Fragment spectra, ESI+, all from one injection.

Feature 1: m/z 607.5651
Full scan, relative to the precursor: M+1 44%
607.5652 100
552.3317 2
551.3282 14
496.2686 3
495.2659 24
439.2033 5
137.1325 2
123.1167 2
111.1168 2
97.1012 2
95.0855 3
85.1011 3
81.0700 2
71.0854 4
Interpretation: The ion is C39H75O4+. A better scan would help confirm this. RT 9.5 min. Energy setting: 21.

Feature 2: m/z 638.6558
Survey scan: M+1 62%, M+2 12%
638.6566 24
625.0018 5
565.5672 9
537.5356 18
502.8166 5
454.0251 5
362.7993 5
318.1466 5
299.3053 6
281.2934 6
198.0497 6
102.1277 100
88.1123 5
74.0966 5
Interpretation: Ranked ion formulas (unconfirmed): C40H84N3O2+ (score 0.22, explains 49%). RT 9.6 min. Energy setting: 21.

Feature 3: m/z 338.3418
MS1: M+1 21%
338.3417 100 precursor
321.3154 1 C22H41O+ (NH3 lost)
303.3042 1 C22H39+ (H2O + NH3 lost)
256.2635 8 C16H34NO+ (C6H10 lost)
135.1169 1 C10H15+
81.0701 1 C6H9+
Interpretation: A weak lead: FA 22:1 amide, C22H43NO, [M+H]+. RT 9.6 min. Energy setting: 21.

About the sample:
Sample origin: Homo sapiens; human cytomegalovirus
MS platform: Thermo Orbitrap Exploris 240
Sample metadata: dose: 100 ug/mL; strain: primary human foreskin fibroblasts (HFF); treatment: HCMV infection with phosphonoacetic acid; material: cultured primary fibroblast cells; method: positive mode, reversed phase C18; time: 72 hours post infection
Study: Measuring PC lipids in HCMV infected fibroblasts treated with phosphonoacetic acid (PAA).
